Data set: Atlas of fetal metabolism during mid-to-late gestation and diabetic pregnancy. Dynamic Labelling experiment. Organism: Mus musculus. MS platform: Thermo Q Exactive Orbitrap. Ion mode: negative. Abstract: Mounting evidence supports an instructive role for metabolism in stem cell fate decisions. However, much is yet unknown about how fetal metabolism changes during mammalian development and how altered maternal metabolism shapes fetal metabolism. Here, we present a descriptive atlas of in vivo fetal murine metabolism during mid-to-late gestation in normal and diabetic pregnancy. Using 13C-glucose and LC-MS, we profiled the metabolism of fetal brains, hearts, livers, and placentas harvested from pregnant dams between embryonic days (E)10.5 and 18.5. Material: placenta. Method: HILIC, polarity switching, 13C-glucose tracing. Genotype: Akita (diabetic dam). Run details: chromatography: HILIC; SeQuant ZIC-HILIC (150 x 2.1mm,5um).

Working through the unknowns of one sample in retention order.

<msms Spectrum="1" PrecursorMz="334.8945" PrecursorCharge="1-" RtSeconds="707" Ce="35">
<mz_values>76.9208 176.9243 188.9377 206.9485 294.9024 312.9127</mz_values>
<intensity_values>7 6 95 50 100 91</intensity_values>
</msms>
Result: Likely inorganic or metal-containing ion. (p = 0.80)

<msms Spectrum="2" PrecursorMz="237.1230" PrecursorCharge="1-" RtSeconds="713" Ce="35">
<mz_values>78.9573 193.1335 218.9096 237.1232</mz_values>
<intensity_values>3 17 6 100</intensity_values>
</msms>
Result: Ion formula probably C12H17N2O3-. This scan alone may not settle the call.

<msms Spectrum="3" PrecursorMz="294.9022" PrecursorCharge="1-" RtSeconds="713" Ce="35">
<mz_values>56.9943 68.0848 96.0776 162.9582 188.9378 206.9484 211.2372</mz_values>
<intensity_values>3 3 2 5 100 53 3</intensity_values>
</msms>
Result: Likely inorganic or metal-containing ion. (p = 0.80)

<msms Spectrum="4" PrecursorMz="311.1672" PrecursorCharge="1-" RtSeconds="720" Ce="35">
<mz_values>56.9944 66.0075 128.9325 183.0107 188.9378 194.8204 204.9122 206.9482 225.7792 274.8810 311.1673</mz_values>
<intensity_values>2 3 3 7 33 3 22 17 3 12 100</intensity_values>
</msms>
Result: Ion C17H27O3S-, likely [M-H]- of C17H28O3S; structure open. The spectrum may be mixed.

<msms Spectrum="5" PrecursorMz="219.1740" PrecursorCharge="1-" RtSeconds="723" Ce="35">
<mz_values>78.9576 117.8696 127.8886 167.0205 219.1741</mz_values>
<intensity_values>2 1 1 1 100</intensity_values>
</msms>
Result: Ion formula probably C15H23O-.

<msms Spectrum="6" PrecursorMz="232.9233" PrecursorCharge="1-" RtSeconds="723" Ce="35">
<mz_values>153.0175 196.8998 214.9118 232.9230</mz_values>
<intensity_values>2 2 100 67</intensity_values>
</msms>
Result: Likely inorganic or metal-containing ion. This scan alone may not settle the call. (p = 0.78)

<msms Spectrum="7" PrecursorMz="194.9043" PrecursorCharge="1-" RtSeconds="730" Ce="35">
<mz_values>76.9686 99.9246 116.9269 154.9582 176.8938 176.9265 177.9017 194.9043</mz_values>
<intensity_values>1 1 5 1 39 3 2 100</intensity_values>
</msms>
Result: Likely inorganic or metal-containing ion. (p = 0.80)

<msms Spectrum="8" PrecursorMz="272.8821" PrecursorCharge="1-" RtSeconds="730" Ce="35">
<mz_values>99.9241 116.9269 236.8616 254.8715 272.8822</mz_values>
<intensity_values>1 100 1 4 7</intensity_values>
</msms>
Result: Likely inorganic or metal-containing ion. This scan alone may not settle the call. (p = 0.78)

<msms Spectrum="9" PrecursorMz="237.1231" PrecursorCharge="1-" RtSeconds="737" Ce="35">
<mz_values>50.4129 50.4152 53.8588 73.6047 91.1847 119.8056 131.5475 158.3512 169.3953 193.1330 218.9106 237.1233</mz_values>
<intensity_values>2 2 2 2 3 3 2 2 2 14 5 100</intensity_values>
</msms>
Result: Ion formula probably C12H17N2O3-. This scan alone may not settle the call.

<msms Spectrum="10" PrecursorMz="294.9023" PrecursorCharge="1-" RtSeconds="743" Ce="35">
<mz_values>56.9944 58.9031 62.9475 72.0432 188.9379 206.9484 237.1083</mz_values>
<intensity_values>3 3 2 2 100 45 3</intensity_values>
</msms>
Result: Likely inorganic or metal-containing ion. (p = 0.80)

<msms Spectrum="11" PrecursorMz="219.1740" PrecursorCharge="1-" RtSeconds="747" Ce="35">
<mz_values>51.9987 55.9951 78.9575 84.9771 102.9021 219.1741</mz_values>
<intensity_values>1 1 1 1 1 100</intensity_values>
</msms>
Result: Ion formula probably C15H23O-.

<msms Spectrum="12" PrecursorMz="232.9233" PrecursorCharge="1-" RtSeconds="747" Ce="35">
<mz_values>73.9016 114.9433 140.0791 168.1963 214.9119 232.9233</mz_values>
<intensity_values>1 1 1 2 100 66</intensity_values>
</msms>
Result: Likely inorganic or metal-containing ion. (p = 0.65)

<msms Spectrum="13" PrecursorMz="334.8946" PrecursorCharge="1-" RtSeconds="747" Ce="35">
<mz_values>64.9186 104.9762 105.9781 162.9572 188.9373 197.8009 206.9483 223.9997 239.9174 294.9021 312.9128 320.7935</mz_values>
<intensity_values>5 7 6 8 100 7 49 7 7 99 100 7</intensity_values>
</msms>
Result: Likely inorganic or metal-containing ion. (p = 0.80)

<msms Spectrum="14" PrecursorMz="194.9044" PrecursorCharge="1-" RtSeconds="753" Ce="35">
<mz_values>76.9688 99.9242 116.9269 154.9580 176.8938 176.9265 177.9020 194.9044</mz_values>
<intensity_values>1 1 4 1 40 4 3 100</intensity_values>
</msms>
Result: Likely inorganic or metal-containing ion. (p = 0.80)

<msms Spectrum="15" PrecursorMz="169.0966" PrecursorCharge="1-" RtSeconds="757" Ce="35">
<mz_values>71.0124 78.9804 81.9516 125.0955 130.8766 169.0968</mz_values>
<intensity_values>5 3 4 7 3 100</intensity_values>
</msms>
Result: Ion formula probably C8H13N2O2-. This spectrum alone may not be enough to confirm it.

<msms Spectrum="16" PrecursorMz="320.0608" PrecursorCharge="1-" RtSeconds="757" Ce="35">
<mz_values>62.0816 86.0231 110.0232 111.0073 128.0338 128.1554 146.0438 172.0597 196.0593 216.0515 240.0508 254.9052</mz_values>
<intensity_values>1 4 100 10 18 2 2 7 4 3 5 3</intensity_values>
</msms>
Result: The ion is C11H14NO10-. Another ion of the same compound would help confirm this.
